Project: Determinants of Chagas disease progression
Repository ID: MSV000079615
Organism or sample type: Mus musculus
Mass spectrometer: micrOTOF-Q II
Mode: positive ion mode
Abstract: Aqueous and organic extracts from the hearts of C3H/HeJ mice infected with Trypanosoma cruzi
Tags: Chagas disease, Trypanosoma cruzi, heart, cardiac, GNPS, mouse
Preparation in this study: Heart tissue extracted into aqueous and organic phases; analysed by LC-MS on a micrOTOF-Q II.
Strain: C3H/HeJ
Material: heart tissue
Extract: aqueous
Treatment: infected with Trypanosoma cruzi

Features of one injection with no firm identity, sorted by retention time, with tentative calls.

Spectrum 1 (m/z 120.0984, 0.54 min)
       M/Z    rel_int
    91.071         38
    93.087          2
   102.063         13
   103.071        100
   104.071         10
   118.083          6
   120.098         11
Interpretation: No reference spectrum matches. No confident formula. Precursor loses NH3 to 103.071.

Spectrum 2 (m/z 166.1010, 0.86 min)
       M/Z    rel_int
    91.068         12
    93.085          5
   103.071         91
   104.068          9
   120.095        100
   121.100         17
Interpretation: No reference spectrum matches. No confident formula. Precursor loses CH2O2 to 120.095, C2H5NO2 to 91.068.

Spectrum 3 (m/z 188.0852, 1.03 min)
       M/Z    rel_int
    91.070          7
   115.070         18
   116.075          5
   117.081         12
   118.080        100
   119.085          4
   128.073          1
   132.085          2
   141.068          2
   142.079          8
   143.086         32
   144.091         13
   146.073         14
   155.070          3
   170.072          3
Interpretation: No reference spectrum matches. Tentative formulas, best first: C8H15NO2P+ 0.48. Precursor loses C2H2O to 146.073.

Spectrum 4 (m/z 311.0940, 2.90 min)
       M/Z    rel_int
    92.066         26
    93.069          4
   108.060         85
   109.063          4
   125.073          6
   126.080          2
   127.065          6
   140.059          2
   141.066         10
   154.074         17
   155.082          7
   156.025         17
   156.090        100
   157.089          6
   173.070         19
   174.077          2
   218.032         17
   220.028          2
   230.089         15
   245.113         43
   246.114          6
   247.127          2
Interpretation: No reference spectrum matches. Tentative formulas, best first: C11H15N6O3S+ 0.18. Fragments with one fitting formula: 125.073 C6H9N2O+.

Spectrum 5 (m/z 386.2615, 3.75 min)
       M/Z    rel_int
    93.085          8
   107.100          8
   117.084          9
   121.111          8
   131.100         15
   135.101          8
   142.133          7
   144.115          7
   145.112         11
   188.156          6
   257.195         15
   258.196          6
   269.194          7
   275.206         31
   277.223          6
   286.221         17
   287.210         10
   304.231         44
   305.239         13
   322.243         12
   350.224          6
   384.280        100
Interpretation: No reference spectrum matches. No confident formula. Precursor loses CH2O2 + H2O to 322.243. Fragments with one fitting formula: 135.101 C6H15O3+.

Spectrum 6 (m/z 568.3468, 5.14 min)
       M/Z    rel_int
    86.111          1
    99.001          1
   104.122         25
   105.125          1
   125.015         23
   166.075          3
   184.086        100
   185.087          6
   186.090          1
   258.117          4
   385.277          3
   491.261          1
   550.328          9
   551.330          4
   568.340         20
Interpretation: Best ion formula, uncertain: C30H51NO7P+. A better scan would help confirm this. (p = 0.55).
Peaks:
  550.328 C30H49NO6P+ (loss of H2O)
  568.340 precursor

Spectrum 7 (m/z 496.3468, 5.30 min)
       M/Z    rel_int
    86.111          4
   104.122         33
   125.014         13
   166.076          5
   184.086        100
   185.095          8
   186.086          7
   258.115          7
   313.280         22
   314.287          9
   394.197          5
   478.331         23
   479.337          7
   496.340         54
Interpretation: Best ion formula, uncertain: C24H51NO7P+. A better scan would help confirm this. (p = 0.70).
Peaks:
  314.287 C22H36N+
  478.331 C24H49NO6P+ (loss of H2O)
  496.340 precursor

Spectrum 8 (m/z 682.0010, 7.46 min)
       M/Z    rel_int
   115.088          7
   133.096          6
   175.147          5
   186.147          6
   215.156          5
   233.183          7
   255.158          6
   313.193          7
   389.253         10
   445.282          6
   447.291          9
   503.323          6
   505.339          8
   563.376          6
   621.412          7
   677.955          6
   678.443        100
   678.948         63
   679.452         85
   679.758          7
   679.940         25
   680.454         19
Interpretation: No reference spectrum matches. No confident formula. Fragments with one fitting formula: 133.096 C5H13N2O2+, 115.088 C5H11N2O+.

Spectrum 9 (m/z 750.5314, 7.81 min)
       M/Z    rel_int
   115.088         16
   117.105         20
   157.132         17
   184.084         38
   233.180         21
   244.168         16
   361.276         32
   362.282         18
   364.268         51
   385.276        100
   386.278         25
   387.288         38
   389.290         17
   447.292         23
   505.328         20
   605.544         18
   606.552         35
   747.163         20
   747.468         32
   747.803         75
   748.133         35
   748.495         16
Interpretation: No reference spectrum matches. No confident formula. Fragments with one fitting formula: 115.088 C5H11N2O+.
